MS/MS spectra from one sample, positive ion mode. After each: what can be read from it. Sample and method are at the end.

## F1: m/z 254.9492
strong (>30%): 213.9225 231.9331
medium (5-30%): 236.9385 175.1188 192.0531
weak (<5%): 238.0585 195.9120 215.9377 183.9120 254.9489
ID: Likely inorganic or metal-containing ion. Confidence 0.80. Eluted at 86 s.

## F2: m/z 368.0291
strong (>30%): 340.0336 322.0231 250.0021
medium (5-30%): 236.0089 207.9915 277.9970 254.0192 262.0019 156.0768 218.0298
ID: Tentative formulas, best first: C14H11ClN3O7+ (score 0.09, explains 91%). Precursor loses CO to 340.0336, CH2O2 to 322.0231. Fragments with one fitting formula: 156.0768 C6H10N3O2+. Eluted at 87 s.

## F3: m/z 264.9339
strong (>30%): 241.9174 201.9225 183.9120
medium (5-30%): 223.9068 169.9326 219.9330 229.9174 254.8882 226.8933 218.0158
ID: Likely inorganic or metal-containing ion. Confidence 0.80. Eluted at 87 s.

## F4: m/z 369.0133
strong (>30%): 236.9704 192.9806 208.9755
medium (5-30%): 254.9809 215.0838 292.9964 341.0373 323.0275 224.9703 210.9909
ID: Likely inorganic or metal-containing ion. Confidence 0.80. Eluted at 88 s.

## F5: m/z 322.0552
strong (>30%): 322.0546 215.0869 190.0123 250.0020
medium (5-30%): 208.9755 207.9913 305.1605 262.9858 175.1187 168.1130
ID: Precursor loses C5H8O4 to 190.0123. Eluted at 89 s.

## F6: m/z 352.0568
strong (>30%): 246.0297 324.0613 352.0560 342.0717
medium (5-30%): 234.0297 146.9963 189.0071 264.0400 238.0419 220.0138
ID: Precursor loses CO to 324.0613, C5H8O4 to 220.0138. Eluted at 89 s.

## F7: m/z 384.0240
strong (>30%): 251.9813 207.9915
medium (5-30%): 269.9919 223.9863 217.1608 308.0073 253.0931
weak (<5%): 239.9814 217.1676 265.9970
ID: Tentative formulas, best first: C11H14NO12S+ (score 0.30, explains 82%). Precursor loses C5H8O4 to 251.9813, C6H8O6 to 207.9915. Eluted at 90 s.

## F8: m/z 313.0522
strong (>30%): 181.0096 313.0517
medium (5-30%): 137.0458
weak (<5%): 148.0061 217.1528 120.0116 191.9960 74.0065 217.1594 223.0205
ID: Tentative formulas, best first: C9H17N2O6S2+ (score 0.41, explains 87%); C12H14ClN4O2S+ (score 0.38, explains 73%). Precursor loses C5H8O4 to 181.0096. Eluted at 90 s.

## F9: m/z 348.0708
strong (>30%): 136.0618 [C5H6N5+ protonated adenine]
medium (5-30%): 169.0495 151.0390 123.0442 [C7H7O2+] 348.0705 [C10H15N5O7P+ precursor] 140.0705
weak (<5%): 112.0760 [C6H10NO+] 215.1392 97.0288 145.0495
ID: Likely adenosine 5'-monophosphate, Nc1ncnc2c1ncn2C1OC(COP(=O)(O)O)C(O)C1O (C10H14N5O7P, [M+H]+). Class: Purine nucleotides. Confidence 0.75. Eluted at 92 s.
Chance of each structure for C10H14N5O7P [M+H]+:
  adenosine 5'-monophosphate, Nc1ncnc2c1ncn2C1OC(COP(=O)(O)O)C(O)C1O: 75%
  2'-Adenylic acid, Nc1ncnc2c1ncn2C1OC(CO)C(O)C1OP(=O)(O)O: 5%
  3'-AMP, Nc1ncnc2c1ncn2C1OC(CO)C(OP(=O)(O)O)C1O: 4%
  7-(5-O-phosphono-ribofuranosyl)-7H-purin-2-amine, N=c1nc2ncn(C3OC(COP(=O)(O)O)C(O)C3O)c2c[nH]1: 3%
  something else: 13%

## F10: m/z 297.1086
strong (>30%): 182.0811 [C9H12NO3+] 251.1025 [C12H15N2O4+ (loss of CH2O2)] 165.0546 [C9H9O3+]
medium (5-30%): 262.0709 [C13H12NO5+ (loss of H2O + NH3)] 136.0757 [C8H10NO+] 237.0869 [C11H13N2O4+ (loss of C2H4O2)] 216.0654 [C12H10NO3+ (loss of CH7NO3)] 88.0398 [C3H6NO2+] 215.1831 297.1083 [C13H17N2O6+ precursor]
ID: [M+H]+ of C13H16N2O6; a weak lead is Aspartyltyrosine, NC(CC(=O)O)C(=O)NC(Cc1ccc(O)cc1)C(=O)O or something close to it. Class: Carboxylic acids and derivatives. Confidence 0.69. Eluted at 92 s.
Chance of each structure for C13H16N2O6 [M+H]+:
  Aspartyltyrosine, NC(CC(=O)O)C(=O)NC(Cc1ccc(O)cc1)C(=O)O: 69%
  NC(CC(=O)NC(Cc1ccc(O)cc1)C(=O)O)C(=O)O: 4%
  something else: 27%

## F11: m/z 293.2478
strong (>30%): 159.0277 293.2473 [C19H33O2+ precursor] 109.1014 [C8H13+] 95.0860 [C7H11+] 123.1169 [C9H15+] 81.0704 [C6H9+] 247.1076 182.0810 137.1324 [C10H17+] 136.0757
ID: The ion is C19H33O2+. Confidence 0.99. Eluted at 93 s.

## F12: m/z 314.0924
strong (>30%): 136.0618 [C5H6N5+ protonated adenine] 97.0288 [C5H5O2+]
medium (5-30%): 137.0458 [C5H5N4O+] 314.0916 [C11H16N5O4S+ precursor] 296.0811 [C11H14N5O3S+ (loss of H2O)]
weak (<5%): 143.0162 179.0371 164.0566 171.1127 178.0722
ID: Likely 5'-Deoxy-5'-(methylsulfinyl)adenosine, C[S+]([O-])CC1OC(n2cnc3c(N)ncnc32)C(O)C1O (C11H15N5O4S, [M+H]+). Class: 5'-deoxyribonucleosides. Confidence 0.70. Eluted at 94 s.
Chance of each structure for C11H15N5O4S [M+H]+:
  5'-Deoxy-5'-(methylsulfinyl)adenosine, C[S+]([O-])CC1OC(n2cnc3c(N)ncnc32)C(O)C1O: 70%
  something else: 30%

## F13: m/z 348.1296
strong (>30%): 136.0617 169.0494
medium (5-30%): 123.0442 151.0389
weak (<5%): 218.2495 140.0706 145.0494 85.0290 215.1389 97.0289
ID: Ion C14H22NO9+, likely [M+NH4]+ of C14H18O9; structure open. Eluted at 95 s.

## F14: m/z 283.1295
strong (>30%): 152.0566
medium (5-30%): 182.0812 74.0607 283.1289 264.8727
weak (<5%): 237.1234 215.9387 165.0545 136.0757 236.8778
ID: Best ion formula, uncertain: C13H19N2O5+. Eluted at 96 s.

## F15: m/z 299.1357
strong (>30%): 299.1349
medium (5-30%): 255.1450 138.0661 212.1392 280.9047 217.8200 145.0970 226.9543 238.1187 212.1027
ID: Tentative formulas, best first: C12H19N4O5+ (score 0.82, explains 70%). Top candidate: [M+H]+ of C12H18N4O5. If C12H19N4O5+: fragment formulas: 255.1450 C11H19N4O3+, 238.1187 C11H16N3O3+, 212.1392 C10H18N3O2+, 212.1027 C9H14N3O3+, 145.0970 C6H13N2O2+, 138.0661 C6H8N3O+. Precursor loses CO2 to 255.1450. Eluted at 96 s.

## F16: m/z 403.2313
strong (>30%): 288.2027 [C12H26N5O3+] 403.2298 [C16H31N6O6+ precursor] 216.0777 [C11H10N3O2+] 175.1189 [C6H15N4O2+]
medium (5-30%): 201.1229 [C9H17N2O3+] 158.0923 [C6H12N3O2+] 229.1181 [C10H17N2O4+]
weak (<5%): 386.2030 [C16H28N5O6+ (loss of NH3)] 271.1760 [C12H23N4O3+] 185.0807
ID: Best ion formula, uncertain: C16H31N6O6+. Confidence 0.60. Eluted at 100 s.
Chance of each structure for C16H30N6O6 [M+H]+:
  Asp-Ile-Arg, CCC(C)C(NC(=O)C(N)CC(=O)O)C(=O)NC(CCCN=C(N)N)C(=O)O: 33%
  aspartylleucylarginine, CC(C)CC(NC(=O)C(N)CC(=O)O)C(=O)NC(CCCN=C(N)N)C(=O)O: 8%
  glutamylvalylarginine, CC(C)C(NC(=O)C(N)CCC(=O)O)C(=O)NC(CCCN=C(N)N)C(=O)O: 4%
  something else: 55%

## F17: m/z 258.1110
strong (>30%): 104.1073 258.1100
medium (5-30%): 247.9309 184.0731
weak (<5%): 234.9516 229.9205 124.9998 86.0970 234.9610 216.9505
ID: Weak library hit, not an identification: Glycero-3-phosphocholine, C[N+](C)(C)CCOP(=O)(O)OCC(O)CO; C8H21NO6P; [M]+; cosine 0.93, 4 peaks. Tentative formulas, best first: C8H21NO6P+ (score 0.32, explains 65%). Fragments with one fitting formula: 104.1073 C5H14NO+. Often a marker: 104.1073 (choline); isomers are possible. Eluted at 102 s.

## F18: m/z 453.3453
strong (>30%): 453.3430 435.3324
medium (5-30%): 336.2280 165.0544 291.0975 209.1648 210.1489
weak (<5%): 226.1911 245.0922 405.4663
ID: Tentative formulas, best first: C24H45N4O4+ (score 0.49, explains 61%). Eluted at 103 s.

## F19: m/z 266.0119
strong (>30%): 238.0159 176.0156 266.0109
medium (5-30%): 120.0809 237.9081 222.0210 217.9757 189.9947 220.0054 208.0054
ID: Probably not a sample metabolite as such: iron adduct ion, FeC10H12NO4+. Confidence 0.74. Eluted at 103 s.

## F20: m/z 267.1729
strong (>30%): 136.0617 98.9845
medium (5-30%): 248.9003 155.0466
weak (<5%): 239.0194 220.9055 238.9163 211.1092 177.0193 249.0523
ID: Ion C12H28O4P+, likely [M+H]+ of C12H27O4P; structure open. Much of the strong signal is not assigned to this ion. Eluted at 104 s.

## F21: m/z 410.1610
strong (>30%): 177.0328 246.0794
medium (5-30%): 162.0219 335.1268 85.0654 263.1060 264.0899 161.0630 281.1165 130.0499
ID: Fragments with one fitting formula: 130.0499 C5H8NO3+, 85.0654 C5H9O+. Eluted at 107 s.

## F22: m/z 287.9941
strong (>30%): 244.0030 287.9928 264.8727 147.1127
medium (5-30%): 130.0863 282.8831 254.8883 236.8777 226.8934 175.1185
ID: No annotation. Eluted at 109 s.

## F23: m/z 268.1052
strong (>30%): 136.0618 [C5H6N5+]
medium (5-30%): 268.1039 [C10H14N5O4+ precursor] 152.0566 [C5H6N5O+]
weak (<5%): 155.0426 222.0436 98.9845
ID: Tentatively Adenosine, Nc1ncnc2c1ncn2C1OC(CO)C(O)C1O (C10H13N5O4, [M+H]+). Class: Purine nucleosides. Confidence 0.68. Eluted at 111 s.
Chance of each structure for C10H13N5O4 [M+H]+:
  Adenosine, Nc1ncnc2c1ncn2C1OC(CO)C(O)C1O: 68%
  something else: 32%

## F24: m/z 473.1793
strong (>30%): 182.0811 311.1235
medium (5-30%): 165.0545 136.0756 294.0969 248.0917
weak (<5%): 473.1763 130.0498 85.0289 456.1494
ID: Tentative formulas, best first: C20H29N2O11+ (score 0.26, explains 97%). Eluted at 121 s.

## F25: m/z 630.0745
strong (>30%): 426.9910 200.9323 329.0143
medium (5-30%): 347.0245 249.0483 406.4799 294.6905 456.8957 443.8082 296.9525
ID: No annotation. Eluted at 140 s.

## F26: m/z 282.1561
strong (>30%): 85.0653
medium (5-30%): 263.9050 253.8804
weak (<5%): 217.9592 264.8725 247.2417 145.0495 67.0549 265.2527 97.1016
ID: Tentative formulas, best first: C11H24NO7+ (score 0.24, explains 50%); C12H28NO2S2+ (score 0.10, explains 46%). Fragments with one fitting formula: 85.0653 C5H9O+. Eluted at 140 s.

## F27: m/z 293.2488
strong (>30%): 293.2473 [C19H33O2+ precursor] 95.0859 [C7H11+] 81.0705 [C6H9+] 109.1014 [C8H13+] 123.1169 [C9H15+] 137.1324 [C10H17+] 67.0549 [C5H7+] 215.9431 261.2211 [C18H29O+ (loss of CH4O)]
medium (5-30%): 215.9365
ID: Ion C19H33O2+, likely [M+H]+ of C19H32O2; structure open. Class: Fatty Acyls. Confidence 0.89. Eluted at 141 s.

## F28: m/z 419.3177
strong (>30%): 149.0233 [C8H5O3+] 71.0862 [C5H11+] 215.9325 85.1017 [C6H13+]
medium (5-30%): 57.0707 [C4H9+] 167.0339 [C8H7O4+] 215.9391 217.8209 217.8254 127.1482 [C9H19+]
ID: Ion C26H43O4+, likely [M+H]+ of C26H42O4; structure open. Class: Benzene and substituted derivatives. Confidence 0.73. Eluted at 142 s.
Chance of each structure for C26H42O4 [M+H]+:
  Maxacalcitol, C=C1C(=CC=C2CCCC3(C)C2CCC3C(C)OCCC(C)(C)O)CC(O)CC1O: 26%
  Diisononyl phthalate, CC(C)CCCCCCOC(=O)c1ccccc1C(=O)OCCCCCCC(C)C: 11%
  bis(4,5,5-trimethylhexyl) benzene-1,2-dicarboxylate, CC(CCCOC(=O)c1ccccc1C(=O)OCCCC(C)C(C)(C)C)C(C)(C)C: 9%
  Octyl decyl phthalate, CCCCCCCCCCOC(=O)c1ccccc1C(=O)OCCCCCCCC: 4%
  bis(4,6-dimethylheptyl) benzene-1,2-dicarboxylate, CC(C)CC(C)CCCOC(=O)c1ccccc1C(=O)OCCCC(C)CC(C)C: 4%
  something else: 46%

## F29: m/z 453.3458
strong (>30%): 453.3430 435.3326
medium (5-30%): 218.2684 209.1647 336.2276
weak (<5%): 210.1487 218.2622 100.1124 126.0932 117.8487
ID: Fragments with one fitting formula: 100.1124 C6H14N+. Eluted at 143 s.

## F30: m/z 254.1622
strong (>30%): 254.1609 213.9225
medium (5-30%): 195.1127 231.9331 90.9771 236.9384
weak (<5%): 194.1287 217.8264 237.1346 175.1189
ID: Best ion formula, uncertain: C11H20N5O2+. Eluted at 143 s.

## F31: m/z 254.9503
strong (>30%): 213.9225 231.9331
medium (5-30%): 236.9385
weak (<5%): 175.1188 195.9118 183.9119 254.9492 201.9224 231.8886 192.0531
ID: Likely inorganic or metal-containing ion. Confidence 0.80. Eluted at 144 s.

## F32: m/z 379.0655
strong (>30%): 233.0268 [C6H10NaO8+] 379.0632 [C15H16NaO10+ precursor] 169.0259 [C9H6NaO2+]
medium (5-30%): 147.0439 [C9H7O2+] 215.0159 [C6H8NaO7+] 207.1103
weak (<5%): 361.0520 [C15H14NaO9+ (loss of H2O)] 233.1493 233.0896 106.9510
ID: Tentatively Coumaroyl + C6H9O8, O=C(C=Cc1ccc(O)cc1)OC(C(=O)O)C(O)C(O)C(O)C(=O)O (C15H16O10, [M+Na]+). Confidence 0.65. Eluted at 186 s.
Chance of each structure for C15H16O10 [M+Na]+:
  Coumaroyl + C6H9O8, O=C(C=Cc1ccc(O)cc1)OC(C(=O)O)C(O)C(O)C(O)C(=O)O: 65%
  something else: 35%

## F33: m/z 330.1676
strong (>30%): 185.0919 [C8H13N2O3+] 215.1389 [C10H19N2O3+] 213.0867 [C9H13N2O4+]
medium (5-30%): 295.1287 [C14H19N2O5+ (loss of H2O + NH3)] 70.0658 [C4H8N+] 330.1657 [C14H24N3O6+ precursor] 72.0814 [C4H10N+] 253.1181 [C12H17N2O4+ (loss of C2H7NO2)] 312.1552 [C14H22N3O5+ (loss of H2O)] 118.0864 [C5H12NO2+]
ID: [M+H]+ of C14H23N3O6; a weak lead is Asp-Pro-Val, CC(C)C(NC(=O)C1CCCN1C(=O)C(N)CC(=O)O)C(=O)O or something close to it. Class: Carboxylic acids and derivatives. Confidence 0.65. Eluted at 194 s.
Chance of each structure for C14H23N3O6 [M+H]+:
  Asp-Pro-Val, CC(C)C(NC(=O)C1CCCN1C(=O)C(N)CC(=O)O)C(=O)O: 65%
  something else: 35%

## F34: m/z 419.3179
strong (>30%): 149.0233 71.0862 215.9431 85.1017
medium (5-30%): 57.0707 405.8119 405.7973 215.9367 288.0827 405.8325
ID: Fragments with one fitting formula: 85.1017 C6H13+, 71.0862 C5H11+, 57.0707 C4H9+. Eluted at 210 s.

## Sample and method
Sample origin: Euploea core
Acquired on: Q Exactive
Study design: Untargeted metabolomics of a gut segment (midgut, MG1) from the butterfly Euploea core.
Dataset: Euploeacore ECMG1gutsegment untargeted mzxml
